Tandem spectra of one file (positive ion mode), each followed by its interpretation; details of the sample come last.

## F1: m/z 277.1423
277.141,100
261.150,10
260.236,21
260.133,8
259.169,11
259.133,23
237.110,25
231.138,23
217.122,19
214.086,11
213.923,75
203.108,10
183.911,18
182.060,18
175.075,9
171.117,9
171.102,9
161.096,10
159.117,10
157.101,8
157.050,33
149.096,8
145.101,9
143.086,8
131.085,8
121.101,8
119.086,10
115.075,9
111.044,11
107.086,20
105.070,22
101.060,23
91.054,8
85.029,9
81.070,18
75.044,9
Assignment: Neutral losses: H2O to 259.133, CH2O2 to 231.138, C2H4O2 to 217.122, C5H8O4 to 145.101. Low-mass fragments fit 171.117 C13H15+, 159.117 C12H15+, 157.101 C12H13+, 145.101 C11H13+, 143.086 C11H11+, 131.085 C10H11+, 121.101 C9H13+, 119.086 C9H11+, 107.086 C8H11+, 105.070 C8H9+, 91.054 C7H7+, 85.029 C4H5O2+, 81.070 C6H9+, 75.044 C3H7O2+. No formula scored well. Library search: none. Observed at 7.2 min.

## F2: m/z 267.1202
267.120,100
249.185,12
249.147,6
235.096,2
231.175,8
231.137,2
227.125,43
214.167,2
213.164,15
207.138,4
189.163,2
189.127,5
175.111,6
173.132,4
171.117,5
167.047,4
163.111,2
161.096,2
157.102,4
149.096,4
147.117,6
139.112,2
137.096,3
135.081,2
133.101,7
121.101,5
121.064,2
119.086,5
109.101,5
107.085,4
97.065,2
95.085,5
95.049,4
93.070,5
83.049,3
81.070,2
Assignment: Likely formula C12H20O5 ([M+Na]+, ion C12H20NaO5+). Estimated probability 0.82. Observed at 7.2 min.
Peak formulas, by exact mass: 81.070 C6H9+ (C6H11NaO5 lost); 83.049 C5H7O+ (C7H13NaO4 lost); 93.070 C7H9+ (C5H11NaO5 lost); 95.049 C6H7O+ (C6H13NaO4 lost); 95.085 C7H11+ (C5H9NaO5 lost); 97.065 C6H9O+ (C6H11NaO4 lost); 107.085 C8H11+ (C4H9NaO5 lost); 109.101 C8H13+ (C4H7NaO5 lost); 119.086 C9H11+ (C3H9NaO5 lost); 121.064 C8H9O+ (C4H11NaO4 lost); 121.101 C9H13+ (C3H7NaO5 lost); 133.101 C10H13+ (C2H7NaO5 lost); 135.081 C9H11O+ (C3H9NaO4 lost); 137.096 C9H13O+ (C3H7NaO4 lost); 139.112 C9H15O+ (C3H5NaO4 lost); 147.117 C11H15+ (CH5NaO5 lost); 149.096 C10H13O+ (C2H7NaO4 lost); 161.096 C11H13O+ (CH7NaO4 lost); 163.111 C11H15O+ (CH5NaO4 lost); 175.111 C12H15O+ (H5NaO4 lost); 235.096 C11H16NaO4+ (CH4O lost); 267.120 C12H20NaO5+ (precursor)

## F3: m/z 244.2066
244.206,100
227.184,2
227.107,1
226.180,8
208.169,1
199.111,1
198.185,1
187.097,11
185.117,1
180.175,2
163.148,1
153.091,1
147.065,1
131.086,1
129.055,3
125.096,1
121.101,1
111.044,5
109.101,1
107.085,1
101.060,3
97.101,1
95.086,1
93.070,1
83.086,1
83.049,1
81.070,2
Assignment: Best ion formula, uncertain: C17H26N+. A better scan would help confirm this. Observed at 7.2 min.

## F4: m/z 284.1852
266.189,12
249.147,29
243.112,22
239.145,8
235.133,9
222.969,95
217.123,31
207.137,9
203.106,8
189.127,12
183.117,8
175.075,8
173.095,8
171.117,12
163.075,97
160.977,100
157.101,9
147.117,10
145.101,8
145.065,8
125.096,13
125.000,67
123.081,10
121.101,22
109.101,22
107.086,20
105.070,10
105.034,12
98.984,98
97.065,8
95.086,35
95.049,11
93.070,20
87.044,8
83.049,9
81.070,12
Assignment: Best ion formula, uncertain: C15H26NO4+. Some main peaks are unassigned, so the spectrum may be mixed. Observed at 7.3 min.

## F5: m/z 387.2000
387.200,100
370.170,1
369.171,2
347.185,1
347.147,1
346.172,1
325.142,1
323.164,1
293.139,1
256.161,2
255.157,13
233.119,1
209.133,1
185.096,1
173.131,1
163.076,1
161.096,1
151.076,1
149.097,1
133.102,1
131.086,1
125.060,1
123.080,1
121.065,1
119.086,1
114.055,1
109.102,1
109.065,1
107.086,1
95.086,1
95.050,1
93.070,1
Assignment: Neutral losses: C5H8O4 to 255.157. Low-mass fragments fit 133.102 C10H13+, 119.086 C9H11+, 114.055 C5H8NO2+, 109.102 C8H13+, 107.086 C8H11+, 95.086 C7H11+, 93.070 C7H9+. Ranked ion formulas (unconfirmed): C20H27N4O4+ (78% of fragment height). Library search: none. Observed at 7.3 min.

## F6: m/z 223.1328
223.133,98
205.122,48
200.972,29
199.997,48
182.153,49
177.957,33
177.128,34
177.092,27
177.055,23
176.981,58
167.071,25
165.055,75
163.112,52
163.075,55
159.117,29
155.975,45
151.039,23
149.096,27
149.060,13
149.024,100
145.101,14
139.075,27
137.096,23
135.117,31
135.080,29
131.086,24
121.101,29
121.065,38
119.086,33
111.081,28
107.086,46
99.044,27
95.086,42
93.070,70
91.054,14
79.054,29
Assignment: Likely formula C13H18O3 ([M+H]+, ion C13H19O3+). Estimated probability 0.83. Observed at 7.4 min.
Peak formulas, by exact mass: 79.054 C6H7+ (C7H12O3 lost); 91.054 C7H7+ (C6H12O3 lost); 93.070 C7H9+ (C6H10O3 lost); 95.086 C7H11+ (C6H8O3 lost); 99.044 C5H7O2+ (C8H12O lost); 107.086 C8H11+ (C5H8O3 lost); 111.081 C7H11O+ (C6H8O2 lost); 119.086 C9H11+ (C4H8O3 lost); 121.065 C8H9O+ (C5H10O2 lost); 121.101 C9H13+ (C4H6O3 lost); 131.086 C10H11+ (C3H8O3 lost); 135.080 C9H11O+ (C4H8O2 lost); 135.117 C10H15+ (C3H4O3 lost); 137.096 C9H13O+ (C4H6O2 lost); 139.075 C8H11O2+ (C5H8O lost); 145.101 C11H13+ (C2H6O3 lost); 149.060 C9H9O2+ (C4H10O lost); 149.096 C10H13O+ (C3H6O2 lost); 151.039 C8H7O3+ (C5H12 lost); 159.117 C12H15+ (CH2O2 + H2O lost); 163.075 C10H11O2+ (C3H8O lost); 163.112 C11H15O+ (C2H4O2 lost); 165.055 C9H9O3+ (C4H10 lost); 167.071 C9H11O3+ (C4H8 lost); 177.092 C11H13O2+ (C2H6O lost); 177.128 C12H17O+ (CH2O2 lost); 205.122 C13H17O2+ (H2O lost); 223.133 C13H19O3+ (precursor)

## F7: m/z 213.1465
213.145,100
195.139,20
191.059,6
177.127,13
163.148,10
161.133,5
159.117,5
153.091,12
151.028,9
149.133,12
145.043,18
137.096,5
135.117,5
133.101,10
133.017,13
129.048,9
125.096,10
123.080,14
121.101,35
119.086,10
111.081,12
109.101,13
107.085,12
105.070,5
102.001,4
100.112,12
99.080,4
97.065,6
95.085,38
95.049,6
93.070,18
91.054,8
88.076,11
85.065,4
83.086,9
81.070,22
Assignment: Low-mass fragments fit 135.117 C10H15+, 107.085 C8H11+, 95.085 C7H11+. No formula scored well. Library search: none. Observed at 7.4 min.

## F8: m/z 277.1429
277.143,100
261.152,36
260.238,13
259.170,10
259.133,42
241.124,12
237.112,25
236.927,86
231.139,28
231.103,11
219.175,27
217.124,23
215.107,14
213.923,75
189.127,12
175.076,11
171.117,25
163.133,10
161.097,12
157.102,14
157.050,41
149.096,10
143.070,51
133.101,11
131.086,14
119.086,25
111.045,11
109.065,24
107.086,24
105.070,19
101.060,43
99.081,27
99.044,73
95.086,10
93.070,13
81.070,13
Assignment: Ion formula C16H21O4+; adduct and structure open. A better scan would help confirm this. Estimated probability 0.94. Observed at 7.4 min.
Peak formulas, by exact mass: 81.070 C6H9+ (C10H12O4 lost); 93.070 C7H9+ (C9H12O4 lost); 95.086 C7H11+ (C9H10O4 lost); 99.044 C5H7O2+ (C11H14O2 lost); 99.081 C6H11O+ (C10H10O3 lost); 101.060 C5H9O2+ (C11H12O2 lost); 105.070 C8H9+ (C8H12O4 lost); 107.086 C8H11+ (C8H10O4 lost); 109.065 C7H9O+ (C9H12O3 lost); 111.045 C6H7O2+ (C10H14O2 lost); 119.086 C9H11+ (C7H10O4 lost); 131.086 C10H11+ (C6H10O4 lost); 133.101 C10H13+ (C6H8O4 lost); 143.070 C7H11O3+ (C9H10O lost); 149.096 C10H13O+ (C6H8O3 lost); 157.050 C7H9O4+ (C9H12 lost); 157.102 C12H13+ (C4H8O4 lost); 161.097 C11H13O+ (C5H8O3 lost); 171.117 C13H15+ (C3H6O4 lost); 175.076 C11H11O2+ (C5H10O2 lost); 189.127 C13H17O+ (C3H4O3 lost); 215.107 C14H15O2+ (C2H6O2 lost); 231.103 C14H15O3+ (C2H6O lost); 231.139 C15H19O2+ (CH2O2 lost); 237.112 C13H17O4+ (C3H4 lost); 241.124 C16H17O2+ (2 H2O lost); 259.133 C16H19O3+ (H2O lost); 277.143 C16H21O4+ (precursor)

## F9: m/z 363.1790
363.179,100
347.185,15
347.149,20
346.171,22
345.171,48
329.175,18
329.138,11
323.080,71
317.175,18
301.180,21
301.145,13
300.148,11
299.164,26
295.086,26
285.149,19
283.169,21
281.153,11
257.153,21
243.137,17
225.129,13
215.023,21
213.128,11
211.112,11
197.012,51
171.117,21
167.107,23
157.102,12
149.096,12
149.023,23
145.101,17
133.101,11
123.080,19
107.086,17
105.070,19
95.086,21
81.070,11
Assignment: Likely formula C20H26O6 ([M+H]+, ion C20H27O6+). Estimated probability 0.79. Observed at 7.4 min.
Peak formulas, by exact mass: 81.070 C6H9+; 95.086 C7H11+; 105.070 C8H9+; 107.086 C8H11+; 123.080 C8H11O+; 133.101 C10H13+; 145.101 C11H13+; 149.023 C8H5O3+; 149.096 C10H13O+; 157.102 C12H13+; 167.107 C10H15O2+ (C10H12O4 lost); 171.117 C13H15+ (C7H12O6 lost); 211.112 C15H15O+ (C5H12O5 lost); 213.128 C15H17O+ (C5H10O5 lost); 225.129 C16H17O+ (C4H10O5 lost); 243.137 C16H19O2+ (C4H8O4 lost); 257.153 C17H21O2+ (C3H6O4 lost); 281.153 C19H21O2+ (CH6O4 lost); 283.169 C19H23O2+ (CH4O4 lost); 285.149 C18H21O3+ (C2H6O3 lost); 299.164 C19H23O3+ (CH2O2 + H2O lost); 301.145 C18H21O4+ (C2H6O2 lost); 301.180 C19H25O3+ (CH2O3 lost); 317.175 C19H25O4+ (CH2O2 lost); 329.138 C19H21O5+ (CH6O lost); 345.171 C20H25O5+ (H2O lost); 347.149 C19H23O6+ (CH4 lost); 363.179 C20H27O6+ (precursor)

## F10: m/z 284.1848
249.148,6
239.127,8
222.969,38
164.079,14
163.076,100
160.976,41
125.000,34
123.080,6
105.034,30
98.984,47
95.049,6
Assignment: Best ion formula, uncertain: C15H26NO4+. Some main peaks are unassigned, so the spectrum may be mixed. Observed at 7.4 min.

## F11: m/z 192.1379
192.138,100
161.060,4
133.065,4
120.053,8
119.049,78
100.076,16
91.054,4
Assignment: [M+H]+ of C12H17NO, probably DEET, CCN(CC)C(=O)c1cccc(C)c1. Likely class: Benzene and substituted derivatives. Estimated probability 0.86. Observed at 7.4 min.
Possible structures for C12H17NO [M+H]+ (probability): DEET, CCN(CC)C(=O)c1cccc(C)c1: 86%; other: 14%
Peak formulas, by exact mass: 91.054 C7H7+ (C5H11NO lost); 100.076 C5H10NO+ (C7H8 lost); 119.049 C8H7O+ (C4H11N lost); 133.065 C9H9O+ (C3H9N lost); 192.138 C12H18NO+ (precursor)

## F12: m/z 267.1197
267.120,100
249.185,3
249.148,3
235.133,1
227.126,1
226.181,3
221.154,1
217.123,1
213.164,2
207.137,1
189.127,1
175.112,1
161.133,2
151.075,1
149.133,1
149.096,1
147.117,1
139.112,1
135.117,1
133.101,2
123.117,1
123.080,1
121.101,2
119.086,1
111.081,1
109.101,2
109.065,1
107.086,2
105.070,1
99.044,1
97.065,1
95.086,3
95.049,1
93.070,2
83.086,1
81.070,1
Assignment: Likely formula C12H20O5 ([M+Na]+, ion C12H20NaO5+). A better scan would help confirm this. Estimated probability 0.77. Observed at 7.4 min.
Peak formulas, by exact mass: 81.070 C6H9+ (C6H11NaO5 lost); 83.086 C6H11+ (C6H9NaO5 lost); 93.070 C7H9+ (C5H11NaO5 lost); 95.049 C6H7O+ (C6H13NaO4 lost); 95.086 C7H11+ (C5H9NaO5 lost); 97.065 C6H9O+ (C6H11NaO4 lost); 99.044 C5H7O2+ (C7H13NaO3 lost); 105.070 C8H9+ (C4H11NaO5 lost); 107.086 C8H11+ (C4H9NaO5 lost); 109.065 C7H9O+ (C5H11NaO4 lost); 109.101 C8H13+ (C4H7NaO5 lost); 111.081 C7H11O+ (C5H9NaO4 lost); 119.086 C9H11+ (C3H9NaO5 lost); 121.101 C9H13+ (C3H7NaO5 lost); 123.080 C8H11O+ (C4H9NaO4 lost); 123.117 C9H15+ (C3H5NaO5 lost); 133.101 C10H13+ (C2H7NaO5 lost); 135.117 C10H15+ (C2H5NaO5 lost); 139.112 C9H15O+ (C3H5NaO4 lost); 147.117 C11H15+ (CH5NaO5 lost); 149.096 C10H13O+ (C2H7NaO4 lost); 149.133 C11H17+ (CH3NaO5 lost); 151.075 C9H11O2+ (C3H9NaO3 lost); 175.112 C12H15O+ (H5NaO4 lost); 267.120 C12H20NaO5+ (precursor)

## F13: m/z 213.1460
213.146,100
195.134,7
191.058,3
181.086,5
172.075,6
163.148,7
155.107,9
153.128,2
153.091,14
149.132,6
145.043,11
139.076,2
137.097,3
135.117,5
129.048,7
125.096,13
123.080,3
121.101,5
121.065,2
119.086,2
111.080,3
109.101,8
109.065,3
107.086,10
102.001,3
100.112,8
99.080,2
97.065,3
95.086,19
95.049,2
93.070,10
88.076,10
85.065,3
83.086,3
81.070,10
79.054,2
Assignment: Ion formula C10H22NaO3+; adduct and structure open. This ion alone may not settle the call. Observed at 7.4 min.

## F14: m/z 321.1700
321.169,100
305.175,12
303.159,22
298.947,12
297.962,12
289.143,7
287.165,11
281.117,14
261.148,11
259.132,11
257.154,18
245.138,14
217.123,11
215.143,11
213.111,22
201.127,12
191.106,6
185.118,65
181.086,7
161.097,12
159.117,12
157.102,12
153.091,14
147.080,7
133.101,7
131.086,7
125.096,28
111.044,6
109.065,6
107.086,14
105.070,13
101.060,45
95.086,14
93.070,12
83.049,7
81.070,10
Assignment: Ion formula C18H25O5+; adduct and structure open. A better scan would help confirm this. Estimated probability 0.91. Observed at 7.5 min.
Possible structures for C18H24O5 [M+H]+ (probability): Zearalanone, CC1CCCC(=O)CCCCCc2cc(O)cc(O)c2C(=O)O1: 13%; CC12CC(=O)C3C(CCC(=O)C3(C)CCC(=O)O)C1CCC2=O: 4%; other: 83%
Peak formulas, by exact mass: 81.070 C6H9+; 83.049 C5H7O+; 93.070 C7H9+; 95.086 C7H11+; 101.060 C5H9O2+; 105.070 C8H9+; 107.086 C8H11+; 109.065 C7H9O+; 111.044 C6H7O2+; 125.096 C8H13O+ (C10H12O4 lost); 131.086 C10H11+ (C8H14O5 lost); 133.101 C10H13+ (C8H12O5 lost); 147.080 C10H11O+ (C8H14O4 lost); 153.091 C9H13O2+ (C9H12O3 lost); 157.102 C12H13+ (C6H12O5 lost); 159.117 C12H15+ (C6H10O5 lost); 161.097 C11H13O+ (C7H12O4 lost); 181.086 C10H13O3+ (C8H12O2 lost); 185.118 C10H17O3+ (C8H8O2 lost); 191.106 C12H15O2+ (C6H10O3 lost); 201.127 C14H17O+ (C4H8O4 lost); 213.111 C11H17O4+ (C7H8O lost); 215.143 C15H19O+ (C3H6O4 lost); 217.123 C14H17O2+ (C4H8O3 lost); 245.138 C12H21O5+ (C6H4 lost); 257.154 C17H21O2+ (CH2O2 + H2O lost); 259.132 C16H19O3+ (C2H6O2 lost); 261.148 C16H21O3+ (C2H4O2 lost); 289.143 C17H21O4+ (CH4O lost); 303.159 C18H23O4+ (H2O lost); 321.169 C18H25O5+ (precursor)

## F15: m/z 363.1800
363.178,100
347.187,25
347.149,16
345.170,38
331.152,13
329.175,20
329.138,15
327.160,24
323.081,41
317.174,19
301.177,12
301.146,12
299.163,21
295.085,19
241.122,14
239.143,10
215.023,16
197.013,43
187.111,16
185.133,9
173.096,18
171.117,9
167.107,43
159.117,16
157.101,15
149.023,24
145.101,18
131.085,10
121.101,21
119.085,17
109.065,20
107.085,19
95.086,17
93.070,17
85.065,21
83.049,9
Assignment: Likely formula C20H26O6 ([M+H]+, ion C20H27O6+). Estimated probability 0.83. Observed at 7.5 min.
Peak formulas, by exact mass: 83.049 C5H7O+; 85.065 C5H9O+; 93.070 C7H9+; 95.086 C7H11+; 107.085 C8H11+; 109.065 C7H9O+; 119.085 C9H11+; 121.101 C9H13+; 131.085 C10H11+; 145.101 C11H13+; 149.023 C8H5O3+; 157.101 C12H13+; 159.117 C12H15+; 167.107 C10H15O2+ (C10H12O4 lost); 171.117 C13H15+ (C7H12O6 lost); 173.096 C12H13O+ (C8H14O5 lost); 185.133 C14H17+ (C6H10O6 lost); 187.111 C13H15O+ (C7H12O5 lost); 239.143 C17H19O+ (C3H8O5 lost); 241.122 C16H17O2+ (C4H10O4 lost); 299.163 C19H23O3+ (CH2O2 + H2O lost); 317.174 C19H25O4+ (CH2O2 lost); 327.160 C20H23O4+ (2 H2O lost); 329.138 C19H21O5+ (CH6O lost); 331.152 C19H23O5+ (CH4O lost); 345.170 C20H25O5+ (H2O lost); 347.149 C19H23O6+ (CH4 lost); 363.178 C20H27O6+ (precursor)

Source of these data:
Source given for the study: environmental samples
Instrument: Q Exactive
Preparation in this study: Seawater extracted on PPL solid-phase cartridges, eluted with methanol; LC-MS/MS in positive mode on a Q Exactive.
Material: seawater dissolved organic matter
Extract: PPL solid-phase extraction
Method: positive mode
Dataset: Marine DOM Hawaii K-Bay Survey
